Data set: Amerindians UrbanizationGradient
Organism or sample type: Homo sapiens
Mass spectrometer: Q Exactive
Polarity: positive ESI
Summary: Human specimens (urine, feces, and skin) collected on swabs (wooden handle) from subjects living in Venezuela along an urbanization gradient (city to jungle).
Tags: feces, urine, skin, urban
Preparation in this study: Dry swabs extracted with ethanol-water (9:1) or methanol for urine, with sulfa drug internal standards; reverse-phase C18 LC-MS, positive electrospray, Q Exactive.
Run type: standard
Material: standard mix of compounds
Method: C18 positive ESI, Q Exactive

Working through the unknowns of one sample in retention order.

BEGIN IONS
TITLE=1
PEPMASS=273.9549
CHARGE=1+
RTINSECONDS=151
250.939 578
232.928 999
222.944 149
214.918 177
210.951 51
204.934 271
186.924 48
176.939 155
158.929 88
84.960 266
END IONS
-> Reads as inorganic or metal-containing ion.

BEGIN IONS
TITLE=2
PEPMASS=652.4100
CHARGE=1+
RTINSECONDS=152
179.063 47
177.112 214 C8H17O4+ (*CCOCCOCCOCCO)
133.086 556 C6H13O3+ (*CCOCCOCCO)
93.927 49
89.060 999 C4H9O2+ (*CCOCCO)
87.045 95 C4H7O2+
56.980 42
END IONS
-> Likely HO-PEG14-OH, OCCOCCOCCOCCOCCOCCOCCOCCOCCOCCOCCOCCOCCOCCO (C28H58O15, [M+NH4]+). Class: Organooxygen compounds.
Structure candidates for C28H58O15 [M+NH4]+, most likely first: HO-PEG14-OH, OCCOCCOCCOCCOCCOCCOCCOCCOCCOCCOCCOCCOCCOCCO, p=85%; other, p=15%

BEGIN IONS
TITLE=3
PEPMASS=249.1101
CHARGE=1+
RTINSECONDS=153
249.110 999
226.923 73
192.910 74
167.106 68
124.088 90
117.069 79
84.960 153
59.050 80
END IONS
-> The ion is C12H18NaO4+. This ion alone may not settle the call.

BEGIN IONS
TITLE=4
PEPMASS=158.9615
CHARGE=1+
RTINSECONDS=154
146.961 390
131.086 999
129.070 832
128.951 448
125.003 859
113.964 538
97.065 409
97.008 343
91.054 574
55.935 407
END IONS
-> Reads as iron adduct ion (FeC3H5NO3+).

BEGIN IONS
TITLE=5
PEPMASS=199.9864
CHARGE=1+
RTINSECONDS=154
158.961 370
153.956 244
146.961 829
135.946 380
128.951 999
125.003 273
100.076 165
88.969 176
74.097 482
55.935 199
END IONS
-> Reads as inorganic or metal-containing ion.

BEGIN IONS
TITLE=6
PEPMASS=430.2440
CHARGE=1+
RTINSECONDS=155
430.244 312 C21H36NO8+ (precursor)
242.140 50 C12H20NO4+
217.127 49
216.123 999 C10H18NO4+
176.092 56 C7H14NO4+
159.065 256 C7H11O4+ (*CCOC(=O)CCC(=O)OC)
123.117 285 C9H15+
115.039 122 C5H7O3+ (*C(=O)CCC(=O)OC)
102.092 83 C5H12NO+
81.070 99 C6H9+
END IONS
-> Likely COC(=O)CCC(=O)OCCN1C(C)(C)CC(OC(=O)CCC(=O)OC)CC1(C)C (C21H35NO8, [M+H]+).
Structure candidates for C21H35NO8 [M+H]+, most likely first: COC(=O)CCC(=O)OCCN1C(C)(C)CC(OC(=O)CCC(=O)OC)CC1(C)C, p=78%; other, p=22%

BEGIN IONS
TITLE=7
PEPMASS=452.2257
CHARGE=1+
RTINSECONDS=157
452.228 222 C21H35NNaO8+ (precursor)
443.526 32
426.674 33
299.204 48
298.201 999
267.919 33
166.159 367 C11H20N+
123.117 225 C9H15+
84.081 604 C5H10N+
67.072 30
END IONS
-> [M+Na]+ of C21H35NO8; best candidate, uncertain: COC(=O)CCC(=O)OCCN1C(C)(C)CC(OC(=O)CCC(=O)OC)CC1(C)C.
Structure candidates for C21H35NO8 [M+Na]+, most likely first: COC(=O)CCC(=O)OCCN1C(C)(C)CC(OC(=O)CCC(=O)OC)CC1(C)C, p=52%; other, p=48%

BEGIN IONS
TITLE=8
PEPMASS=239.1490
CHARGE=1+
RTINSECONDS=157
221.117 65
197.118 223
179.107 162
133.086 303 C6H13O3+
123.080 59 C8H11O+
95.085 151 C7H11+
95.049 71 C6H7O+
93.070 89 C7H9+
89.060 999 C4H9O2+
81.070 73 C6H9+
END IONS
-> [M+H]+ of C10H22O6; a weak lead is pentaethylene glycol, OCCOCCOCCOCCOCCO or something close to it.
Structure candidates for C10H22O6 [M+H]+, most likely first: pentaethylene glycol, OCCOCCOCCOCCOCCO, p=43%; other, p=57%

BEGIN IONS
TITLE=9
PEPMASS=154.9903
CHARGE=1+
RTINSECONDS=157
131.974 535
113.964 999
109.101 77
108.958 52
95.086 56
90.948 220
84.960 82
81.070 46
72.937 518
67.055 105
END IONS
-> Reads as inorganic or metal-containing ion.

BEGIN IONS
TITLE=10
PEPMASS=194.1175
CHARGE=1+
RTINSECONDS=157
194.118 999 C11H16NO2+ (precursor)
170.973 20
138.066 25
136.048 17
135.044 485 C8H7O2+
129.979 10
109.959 26
107.049 18
89.060 57
58.066 164 C3H8N+
END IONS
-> [M]+ of C11H16NO2; best candidate, uncertain: (4-carboxyphenyl)methyl-trimethylazanium, C[N+](C)(C)Cc1ccc(C(=O)O)cc1.
Structure candidates for C11H16NO2 [M]+, most likely first: (4-carboxyphenyl)methyl-trimethylazanium, C[N+](C)(C)Cc1ccc(C(=O)O)cc1, p=55%; (3-carboxyphenyl)methyl-trimethylazanium, C[N+](C)(C)Cc1cccc(C(=O)O)c1, p=6%; other, p=39%

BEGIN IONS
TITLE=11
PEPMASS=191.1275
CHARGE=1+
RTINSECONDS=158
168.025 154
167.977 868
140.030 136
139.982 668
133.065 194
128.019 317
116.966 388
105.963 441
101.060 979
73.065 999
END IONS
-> Likely formula C9H18O4 ([M+H]+, ion C9H19O4+). Some main peaks are unassigned, so the spectrum may be mixed.

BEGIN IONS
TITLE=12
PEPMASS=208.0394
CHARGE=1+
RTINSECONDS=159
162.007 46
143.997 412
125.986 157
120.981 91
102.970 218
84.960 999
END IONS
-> Reads as calcium adduct ion (CaC7H10N3O2+).

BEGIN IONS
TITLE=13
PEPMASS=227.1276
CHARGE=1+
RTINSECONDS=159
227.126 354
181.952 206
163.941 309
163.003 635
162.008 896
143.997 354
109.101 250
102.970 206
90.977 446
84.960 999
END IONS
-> The ion is C12H19O4+. A better scan would help confirm this. Some main peaks are unassigned, so the spectrum may be mixed.

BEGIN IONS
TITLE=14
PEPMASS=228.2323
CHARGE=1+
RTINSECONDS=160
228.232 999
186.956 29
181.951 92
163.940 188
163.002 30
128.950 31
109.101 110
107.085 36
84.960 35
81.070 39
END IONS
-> Tentative composition C14H30NO+. The call may need more than this one scan.

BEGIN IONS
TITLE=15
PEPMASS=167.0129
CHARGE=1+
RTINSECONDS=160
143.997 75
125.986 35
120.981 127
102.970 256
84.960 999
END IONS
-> Reads as inorganic or metal-containing ion.

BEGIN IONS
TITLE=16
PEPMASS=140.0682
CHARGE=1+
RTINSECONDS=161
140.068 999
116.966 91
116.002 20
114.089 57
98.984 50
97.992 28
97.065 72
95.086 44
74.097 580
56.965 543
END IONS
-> Not annotated.

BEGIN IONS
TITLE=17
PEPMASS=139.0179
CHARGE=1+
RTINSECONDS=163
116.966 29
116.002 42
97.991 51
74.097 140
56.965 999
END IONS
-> Reads as inorganic or metal-containing ion.

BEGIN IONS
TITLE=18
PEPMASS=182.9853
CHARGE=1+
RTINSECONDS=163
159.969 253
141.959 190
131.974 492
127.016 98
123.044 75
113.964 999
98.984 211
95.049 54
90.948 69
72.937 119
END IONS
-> Reads as iron adduct ion (FeC5H7N2O2+).

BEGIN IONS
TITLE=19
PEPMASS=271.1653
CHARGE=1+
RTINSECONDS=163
248.901 134
192.911 179
147.076 368 C5H11N2O3+
142.123 126 C8H16NO+
130.050 999 C5H8NO3+
129.066 310 C5H9N2O2+
125.096 258 C8H13O+
101.071 198 C4H9N2O+
97.101 196 C7H13+
84.045 302 C4H6NO+
END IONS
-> Likely the lipid FA 8:1 amide of glutamine (C13H22N2O4, [M+H]+).

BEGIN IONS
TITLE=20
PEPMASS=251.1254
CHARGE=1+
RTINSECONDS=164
251.126 935 C12H20NaO4+ (precursor)
232.929 215
210.951 235
189.055 268
137.060 86 C8H9O2+
117.091 94 C6H13O2+
117.070 219 C9H9+
84.960 252
80.948 102
59.050 999 C3H7O+
END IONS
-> Tentative composition C12H20NaO4+.

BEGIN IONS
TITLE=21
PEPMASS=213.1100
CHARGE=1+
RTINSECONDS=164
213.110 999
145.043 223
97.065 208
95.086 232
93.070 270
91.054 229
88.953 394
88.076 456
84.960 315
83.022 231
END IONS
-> Tentative composition C9H18NaO4+. The call may need more than this one scan.

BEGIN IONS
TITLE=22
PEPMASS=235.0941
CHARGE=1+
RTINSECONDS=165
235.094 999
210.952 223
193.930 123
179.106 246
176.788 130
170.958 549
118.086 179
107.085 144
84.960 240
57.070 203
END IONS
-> The ion is C11H16NaO4+. This ion alone may not settle the call.

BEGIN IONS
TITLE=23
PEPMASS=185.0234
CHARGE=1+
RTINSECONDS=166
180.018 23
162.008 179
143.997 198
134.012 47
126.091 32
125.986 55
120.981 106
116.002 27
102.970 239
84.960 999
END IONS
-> Reads as calcium adduct ion (CaC5H9N2O3+).

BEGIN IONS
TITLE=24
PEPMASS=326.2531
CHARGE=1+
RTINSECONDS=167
309.228 120 C15H33O6+
175.133 111 C9H19O3+
117.091 365 C6H13O2+
60.053 20
59.050 999 C3H7O+
57.034 58 C3H5O+
END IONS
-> Likely PPG (5), CC(O)COC(C)COC(C)COC(C)COC(C)CO (C15H32O6, [M+NH4]+). Class: Organooxygen compounds.
Structure candidates for C15H32O6 [M+NH4]+, most likely first: PPG (5), CC(O)COC(C)COC(C)COC(C)COC(C)CO, p=71%; OCCCOCCCOCCCOCCCOCCCO, p=9%; CC(O)COCC(C)OC(C)COCC(C)OC(C)CO, p=3%; other, p=17%

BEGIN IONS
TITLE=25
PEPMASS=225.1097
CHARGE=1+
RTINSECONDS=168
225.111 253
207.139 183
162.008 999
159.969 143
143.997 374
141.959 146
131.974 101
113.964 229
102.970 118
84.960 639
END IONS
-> Tentative composition C10H18NaO4+. This ion alone may not settle the call. Some main peaks are unassigned, so the spectrum may be mixed.

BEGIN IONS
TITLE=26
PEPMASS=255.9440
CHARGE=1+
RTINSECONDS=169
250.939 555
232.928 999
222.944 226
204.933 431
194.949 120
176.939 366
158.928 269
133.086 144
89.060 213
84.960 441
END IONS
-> Reads as inorganic or metal-containing ion.

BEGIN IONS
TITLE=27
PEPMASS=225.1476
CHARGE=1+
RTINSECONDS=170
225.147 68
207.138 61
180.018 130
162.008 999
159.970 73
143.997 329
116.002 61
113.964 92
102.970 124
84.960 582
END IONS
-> Tentative composition C13H21O3+. A better scan would help confirm this. Some main peaks are unassigned, so the spectrum may be mixed.

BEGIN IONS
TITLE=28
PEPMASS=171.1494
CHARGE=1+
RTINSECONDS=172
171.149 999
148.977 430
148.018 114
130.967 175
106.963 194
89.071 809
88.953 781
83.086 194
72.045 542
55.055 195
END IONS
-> Likely formula C9H18N2O ([M+H]+, ion C9H19N2O+).

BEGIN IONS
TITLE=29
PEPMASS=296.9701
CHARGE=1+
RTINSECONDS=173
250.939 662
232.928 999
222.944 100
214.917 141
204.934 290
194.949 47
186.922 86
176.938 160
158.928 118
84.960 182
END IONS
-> Reads as inorganic or metal-containing ion.

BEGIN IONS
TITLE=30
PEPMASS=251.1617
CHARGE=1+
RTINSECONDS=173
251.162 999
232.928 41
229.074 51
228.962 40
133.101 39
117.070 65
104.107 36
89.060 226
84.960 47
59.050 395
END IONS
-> Fragments with one fitting formula: 104.107 C5H14NO+, 89.060 C4H9O2+, 59.050 C3H7O+. Commonly read as 89.060 (polyethylene glycol unit), though other structures fit.
